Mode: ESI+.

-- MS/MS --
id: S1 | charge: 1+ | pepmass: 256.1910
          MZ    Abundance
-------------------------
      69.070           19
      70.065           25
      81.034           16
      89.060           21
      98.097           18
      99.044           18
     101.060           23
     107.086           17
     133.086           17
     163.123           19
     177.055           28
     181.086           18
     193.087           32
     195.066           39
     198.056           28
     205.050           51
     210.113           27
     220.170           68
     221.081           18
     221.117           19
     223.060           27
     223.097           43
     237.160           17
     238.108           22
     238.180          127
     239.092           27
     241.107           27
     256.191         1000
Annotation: Ion formula probably C14H26NO3+. RT = 134 s

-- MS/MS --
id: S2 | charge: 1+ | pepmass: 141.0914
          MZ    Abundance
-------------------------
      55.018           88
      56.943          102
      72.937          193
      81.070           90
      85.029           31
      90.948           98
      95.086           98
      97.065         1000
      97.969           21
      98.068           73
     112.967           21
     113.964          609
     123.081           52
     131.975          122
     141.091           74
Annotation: The ion is C8H13O2+. Some main peaks are unassigned, so the spectrum may be mixed. RT = 134 s

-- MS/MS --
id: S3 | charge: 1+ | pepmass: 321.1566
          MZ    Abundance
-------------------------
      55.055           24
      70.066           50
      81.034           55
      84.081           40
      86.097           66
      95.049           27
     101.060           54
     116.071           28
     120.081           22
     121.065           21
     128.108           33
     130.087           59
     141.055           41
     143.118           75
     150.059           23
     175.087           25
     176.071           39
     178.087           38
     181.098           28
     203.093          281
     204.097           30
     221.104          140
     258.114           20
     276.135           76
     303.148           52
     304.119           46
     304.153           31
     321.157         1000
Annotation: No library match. Ranked ion formulas (unconfirmed): C15H21N4O4+ (87% of fragment height). Neutral losses: CH3NO to 276.135. Low-mass fragments fit 143.118 C7H15N2O+, 141.055 C7H9O3+, 130.087 C6H12NO2+, 128.108 C7H14NO+, 121.065 C8H9O+, 120.081 C8H10N+, 116.071 C5H10NO2+, 101.060 C5H9O2+, 95.049 C6H7O+, 86.097 C5H12N+, 84.081 C5H10N+, 81.034 C5H5O+, 70.066 C4H8N+, 55.055 C4H7+. RT = 134 s

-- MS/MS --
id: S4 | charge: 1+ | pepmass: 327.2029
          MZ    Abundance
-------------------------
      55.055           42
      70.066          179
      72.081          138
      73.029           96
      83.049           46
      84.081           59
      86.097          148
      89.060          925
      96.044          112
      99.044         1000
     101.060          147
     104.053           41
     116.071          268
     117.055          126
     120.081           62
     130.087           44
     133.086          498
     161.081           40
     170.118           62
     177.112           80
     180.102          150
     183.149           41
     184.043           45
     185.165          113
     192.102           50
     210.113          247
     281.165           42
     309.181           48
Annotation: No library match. Ranked ion formulas (unconfirmed): C15H27N4O4+ (97% of fragment height). Top candidate: [M+H]+ of C15H26N4O4. If C15H27N4O4+: assigned ions: 210.113 C11H16NO3+, 192.102 C11H14NO2+, 185.165 C10H21N2O+, 183.149 C10H19N2O+, 180.102 C10H14NO2+, 170.118 C9H16NO2+, 130.087 C6H12NO2+, 120.081 C8H10N+, 117.055 C5H9O3+, 116.071 C5H10NO2+, 101.060 C5H9O2+, 99.044 C5H7O2+, 96.044 C5H6NO+, 86.097 C5H12N+, 84.081 C5H10N+, 83.049 C5H7O+, 73.029 C3H5O2+, 72.081 C4H10N+, 70.066 C4H8N+, 55.055 C4H7+. RT = 135 s

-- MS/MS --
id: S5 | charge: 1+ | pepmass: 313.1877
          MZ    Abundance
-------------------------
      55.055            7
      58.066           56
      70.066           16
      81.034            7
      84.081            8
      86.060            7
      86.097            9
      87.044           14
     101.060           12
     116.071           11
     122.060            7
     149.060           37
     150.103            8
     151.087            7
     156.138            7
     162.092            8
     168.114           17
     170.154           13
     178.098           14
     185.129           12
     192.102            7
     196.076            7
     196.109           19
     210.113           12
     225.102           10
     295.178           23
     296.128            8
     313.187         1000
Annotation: Ion formula probably C14H25N4O4+. This spectrum alone may not be enough to confirm it. Estimated probability 0.72. RT = 136 s.
Peaks:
m/z 55.055 C4H7+
m/z 58.066 C3H8N+
m/z 70.066 C4H8N+
m/z 81.034 C5H5O+
m/z 84.081 C5H10N+
m/z 86.060 C4H8NO+
m/z 86.097 C5H12N+
m/z 87.044 C4H7O2+
m/z 101.060 C5H9O2+
m/z 116.071 C5H10NO2+
m/z 122.060 C7H8NO+
m/z 149.060 C9H9O2+
m/z 150.103 C8H12N3+
m/z 151.087 C8H11N2O+
m/z 156.138 C9H18NO+
m/z 162.092 C10H12NO+
m/z 168.114 C8H14N3O+
m/z 170.154 C10H20NO+
m/z 178.098 C9H12N3O+
m/z 185.129 C9H17N2O2+
m/z 192.102 C11H14NO2+
m/z 196.109 C9H14N3O2+
m/z 210.113 C11H16NO3+
m/z 295.178 C14H23N4O3+
m/z 313.187 C14H25N4O4+ (precursor)

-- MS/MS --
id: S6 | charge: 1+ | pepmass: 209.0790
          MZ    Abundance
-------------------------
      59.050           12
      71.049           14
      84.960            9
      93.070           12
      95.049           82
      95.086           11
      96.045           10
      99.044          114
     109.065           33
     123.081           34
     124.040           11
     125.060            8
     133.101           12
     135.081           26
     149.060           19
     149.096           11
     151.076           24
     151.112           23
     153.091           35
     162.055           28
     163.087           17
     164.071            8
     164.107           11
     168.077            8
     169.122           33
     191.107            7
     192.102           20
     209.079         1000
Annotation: Likely formula C9H14O4 ([M+Na]+, ion C9H14NaO4+). This ion alone may not settle the call. Estimated probability 0.86. RT = 137 s.
Peaks:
m/z 59.050 C3H7O+
m/z 71.049 C4H7O+
m/z 93.070 C7H9+
m/z 95.049 C6H7O+
m/z 95.086 C7H11+
m/z 99.044 C5H7O2+
m/z 109.065 C7H9O+
m/z 123.081 C8H11O+
m/z 125.060 C7H9O2+
m/z 135.081 C9H11O+
m/z 149.060 C9H9O2+
m/z 151.076 C9H11O2+
m/z 209.079 C9H14NaO4+ (precursor)

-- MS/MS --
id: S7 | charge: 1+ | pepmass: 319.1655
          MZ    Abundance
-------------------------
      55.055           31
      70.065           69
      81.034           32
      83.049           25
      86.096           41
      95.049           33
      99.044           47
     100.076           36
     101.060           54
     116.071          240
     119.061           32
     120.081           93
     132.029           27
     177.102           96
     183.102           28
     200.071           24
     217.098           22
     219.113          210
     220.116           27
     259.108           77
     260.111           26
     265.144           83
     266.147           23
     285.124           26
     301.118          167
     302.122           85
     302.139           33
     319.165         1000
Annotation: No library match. No confident formula. Neutral losses: NH3 to 302.139. Low-mass fragments fit 120.081 C8H10N+, 119.061 C7H7N2+, 116.071 C5H10NO2+, 101.060 C5H9O2+, 100.076 C5H10NO+, 99.044 C5H7O2+, 95.049 C6H7O+, 86.096 C5H12N+, 83.049 C5H7O+, 81.034 C5H5O+, 70.065 C4H8N+, 55.055 C4H7+. RT = 138 s

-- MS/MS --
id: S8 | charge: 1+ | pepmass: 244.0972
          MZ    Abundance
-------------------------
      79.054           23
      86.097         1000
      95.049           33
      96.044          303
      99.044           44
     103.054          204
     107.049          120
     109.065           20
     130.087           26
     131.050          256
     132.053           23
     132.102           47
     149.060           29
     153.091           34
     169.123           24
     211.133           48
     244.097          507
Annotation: Ion formula probably C14H14NO3+. RT = 139 s

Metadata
Species: Homo sapiens
Mass spectrometer: Q Exactive
Study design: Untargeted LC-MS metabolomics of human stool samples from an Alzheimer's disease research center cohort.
This injection: material: stool
Data set: U19 Stanford ADRC Samples
